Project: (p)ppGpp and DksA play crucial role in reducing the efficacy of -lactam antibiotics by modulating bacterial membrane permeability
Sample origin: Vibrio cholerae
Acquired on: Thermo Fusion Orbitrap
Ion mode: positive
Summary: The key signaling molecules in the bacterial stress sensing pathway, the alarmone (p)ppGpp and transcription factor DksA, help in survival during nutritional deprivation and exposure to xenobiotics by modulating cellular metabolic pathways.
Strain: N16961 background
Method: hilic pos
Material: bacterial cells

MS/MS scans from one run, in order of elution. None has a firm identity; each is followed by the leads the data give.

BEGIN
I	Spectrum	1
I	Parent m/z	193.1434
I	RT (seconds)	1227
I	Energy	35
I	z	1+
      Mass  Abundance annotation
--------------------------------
    55.844        530
    57.034        621   C3H5O+
    59.049      10000   C3H7O+
    59.888        381
    60.428        453
    61.641        392
    63.194        353
    77.443        412
    78.836        385
    79.474        461
END
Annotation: Ion C9H21O4+, likely [M+H]+ of C9H20O4; structure open.
Candidates for C9H20O4 [M+H]+, with the chance of each: 2-[2-(2-hydroxypropoxy)propoxy]propan-1-ol, CC(O)COC(C)COC(C)CO (0.30); CC(CO)OCCCOCCCO (in silico) (0.03); something else (0.67)

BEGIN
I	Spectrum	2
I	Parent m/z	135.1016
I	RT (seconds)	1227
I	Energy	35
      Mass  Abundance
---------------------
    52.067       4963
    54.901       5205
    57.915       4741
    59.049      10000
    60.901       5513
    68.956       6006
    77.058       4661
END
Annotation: Ion C6H15O3+, likely [M+H]+ of C6H14O3; structure open. Much of the strong signal is not assigned to this ion.

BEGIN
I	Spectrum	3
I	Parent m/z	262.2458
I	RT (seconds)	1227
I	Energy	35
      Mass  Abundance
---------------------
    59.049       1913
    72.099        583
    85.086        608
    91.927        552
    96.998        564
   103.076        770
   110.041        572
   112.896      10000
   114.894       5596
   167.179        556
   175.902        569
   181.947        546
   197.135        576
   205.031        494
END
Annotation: Ion formula C15H33O3+; adduct and structure open. What was isolated is the M+1 isotope of that ion.

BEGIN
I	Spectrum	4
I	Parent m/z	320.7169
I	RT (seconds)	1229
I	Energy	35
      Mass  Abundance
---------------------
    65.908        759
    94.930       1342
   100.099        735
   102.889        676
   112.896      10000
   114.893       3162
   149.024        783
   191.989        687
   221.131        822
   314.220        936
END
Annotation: Reads as inorganic or metal-containing ion. A better scan would help confirm this.

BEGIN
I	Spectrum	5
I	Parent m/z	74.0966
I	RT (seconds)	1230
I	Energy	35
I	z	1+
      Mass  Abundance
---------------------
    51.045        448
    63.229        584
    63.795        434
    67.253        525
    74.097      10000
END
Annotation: Tentative composition C4H12N+. A better scan would help confirm this.

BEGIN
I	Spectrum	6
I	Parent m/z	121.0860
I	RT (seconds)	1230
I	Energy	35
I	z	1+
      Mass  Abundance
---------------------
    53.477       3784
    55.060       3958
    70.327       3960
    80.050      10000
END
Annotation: Tentative composition C5H13O3+. A better scan would help confirm this. Much of the strong signal is not assigned to this ion.

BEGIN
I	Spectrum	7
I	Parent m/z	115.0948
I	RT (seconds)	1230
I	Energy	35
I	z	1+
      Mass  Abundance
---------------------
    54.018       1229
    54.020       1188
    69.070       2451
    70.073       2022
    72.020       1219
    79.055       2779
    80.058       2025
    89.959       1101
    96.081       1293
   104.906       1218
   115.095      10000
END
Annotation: Ion formula C6H12NO+; adduct and structure open. What was isolated is the M+1 isotope of that ion. The spectrum may be mixed.

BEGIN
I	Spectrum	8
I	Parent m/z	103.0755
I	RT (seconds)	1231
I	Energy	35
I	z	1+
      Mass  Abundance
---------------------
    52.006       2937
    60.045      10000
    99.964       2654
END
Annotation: Ion formula C5H11O2+; adduct and structure open. Possibly formed in the source. Much of the strong signal is not assigned to this ion.

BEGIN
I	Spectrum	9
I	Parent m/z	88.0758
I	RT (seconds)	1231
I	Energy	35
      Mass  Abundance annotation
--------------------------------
    60.045       9219 C2H6NO+ (C2H4 lost)
    63.992       1467
    70.065       3572 C4H8N+ (H2O lost)
    88.076      10000 C4H10NO+ precursor
END
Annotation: Ion C4H10NO+, likely [M+H]+ of C4H9NO; structure open.
Candidates, with the chance of each: N-ethylacetamide, CCNC(C)=O as [M+H]+ (0.38); Butyramide, CCCC(N)=O as [M+H]+ (0.12); 1-hydroxy-1-methylazetidin-1-ium, C[N+]1(O)CCC1 as [M]+ (0.09); something else (0.41)

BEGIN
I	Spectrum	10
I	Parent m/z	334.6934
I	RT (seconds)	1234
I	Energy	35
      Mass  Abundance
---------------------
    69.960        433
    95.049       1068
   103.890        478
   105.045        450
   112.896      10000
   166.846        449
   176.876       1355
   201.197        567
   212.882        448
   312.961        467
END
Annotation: Reads as inorganic or metal-containing ion. A better scan would help confirm this.

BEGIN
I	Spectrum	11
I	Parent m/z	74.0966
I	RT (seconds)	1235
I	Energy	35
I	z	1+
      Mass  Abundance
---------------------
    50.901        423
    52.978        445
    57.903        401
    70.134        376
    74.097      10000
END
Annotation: Tentative composition C4H12N+.

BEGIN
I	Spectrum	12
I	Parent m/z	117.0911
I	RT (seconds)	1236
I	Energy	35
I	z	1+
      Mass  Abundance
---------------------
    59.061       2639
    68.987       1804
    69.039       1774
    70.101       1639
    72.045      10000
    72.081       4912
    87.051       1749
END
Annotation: Tentative composition C6H13O2+. Much of the strong signal is not assigned to this ion.

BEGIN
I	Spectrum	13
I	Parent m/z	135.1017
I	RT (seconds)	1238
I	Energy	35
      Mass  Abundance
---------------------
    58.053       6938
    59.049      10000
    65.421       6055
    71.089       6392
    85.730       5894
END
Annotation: Ion C6H15O3+, likely [M+H]+ of C6H14O3; structure open. Much of the strong signal is not assigned to this ion.

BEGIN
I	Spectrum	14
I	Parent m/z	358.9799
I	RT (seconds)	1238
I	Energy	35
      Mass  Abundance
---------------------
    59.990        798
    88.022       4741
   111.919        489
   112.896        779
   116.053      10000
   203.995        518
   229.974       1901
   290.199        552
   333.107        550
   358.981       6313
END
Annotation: Reads as aluminium adduct ion (AlC15H8O7S+).

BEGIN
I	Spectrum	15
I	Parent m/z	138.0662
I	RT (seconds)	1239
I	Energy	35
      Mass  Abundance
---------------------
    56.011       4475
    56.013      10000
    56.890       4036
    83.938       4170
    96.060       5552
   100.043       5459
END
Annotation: Tentative composition C6H8N3O+. Much of the strong signal is not assigned to this ion.

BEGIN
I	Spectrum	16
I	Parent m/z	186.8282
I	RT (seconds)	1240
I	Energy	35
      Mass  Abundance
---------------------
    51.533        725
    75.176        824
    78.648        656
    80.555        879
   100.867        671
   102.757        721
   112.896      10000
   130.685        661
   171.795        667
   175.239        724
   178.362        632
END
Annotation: Reads as inorganic or metal-containing ion. A better scan would help confirm this.

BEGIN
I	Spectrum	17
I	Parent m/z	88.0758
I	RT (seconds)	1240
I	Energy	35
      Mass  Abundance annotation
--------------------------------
    58.366       1656
    60.045      10000 C2H6NO+ (C2H4 lost)
    65.147       1595
    66.823       1465
    70.065       2458 C4H8N+ (H2O lost)
    81.770       1732
    88.076       9004 C4H10NO+ precursor
END
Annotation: Ion C4H10NO+, likely [M+H]+ of C4H9NO; structure open.
Candidates for C4H9NO [M+H]+, with the chance of each: N-ethylacetamide, CCNC(C)=O (0.41); something else (0.59)

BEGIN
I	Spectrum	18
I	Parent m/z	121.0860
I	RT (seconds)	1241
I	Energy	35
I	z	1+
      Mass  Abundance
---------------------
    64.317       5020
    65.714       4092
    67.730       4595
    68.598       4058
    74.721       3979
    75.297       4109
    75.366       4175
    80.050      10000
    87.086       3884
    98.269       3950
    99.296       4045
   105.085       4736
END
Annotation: Tentative composition C5H13O3+. Much of the strong signal is not assigned to this ion.

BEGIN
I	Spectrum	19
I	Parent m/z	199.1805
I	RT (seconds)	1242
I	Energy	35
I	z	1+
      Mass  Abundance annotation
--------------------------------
    74.097      10000  C4H12N+
   100.076       2971 C5H10NO+ (C6H13N lost)
   147.064       1483
   149.970       2170
   149.978       2827
   149.994       2629
   150.002       2133
   168.203       1630
   199.181       4644 C11H23N2O+ precursor
END
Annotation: Ion C11H23N2O+, likely [M+H]+ of C11H22N2O; structure open. Likely class: Organic carbonic acids and derivatives.

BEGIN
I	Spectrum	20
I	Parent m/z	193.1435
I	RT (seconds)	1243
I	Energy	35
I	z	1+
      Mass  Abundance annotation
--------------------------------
    57.034        780   C3H5O+
    59.049      10000   C3H7O+
    60.088        357
    63.932        398
END
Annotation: Ion C9H21O4+, likely [M+H]+ of C9H20O4; structure open.
Candidates for C9H20O4 [M+H]+, with the chance of each: 2-[2-(2-hydroxypropoxy)propoxy]propan-1-ol, CC(O)COC(C)COC(C)CO (0.30); CC(CO)OCCCOCCCO (in silico) (0.03); something else (0.67)

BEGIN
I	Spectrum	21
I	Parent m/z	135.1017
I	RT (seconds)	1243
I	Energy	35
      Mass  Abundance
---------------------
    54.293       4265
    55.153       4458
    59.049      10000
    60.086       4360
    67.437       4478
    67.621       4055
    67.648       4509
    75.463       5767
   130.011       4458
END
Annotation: Ion C6H15O3+, likely [M+H]+ of C6H14O3; structure open. Much of the strong signal is not assigned to this ion.

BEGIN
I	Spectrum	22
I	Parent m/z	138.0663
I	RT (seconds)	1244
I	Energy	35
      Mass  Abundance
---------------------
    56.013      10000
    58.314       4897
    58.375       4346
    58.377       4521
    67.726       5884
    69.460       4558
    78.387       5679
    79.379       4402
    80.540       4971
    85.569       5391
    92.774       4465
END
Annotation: Ion formula C6H8N3O+; adduct and structure open. A better scan would help confirm this. Much of the strong signal is not assigned to this ion.
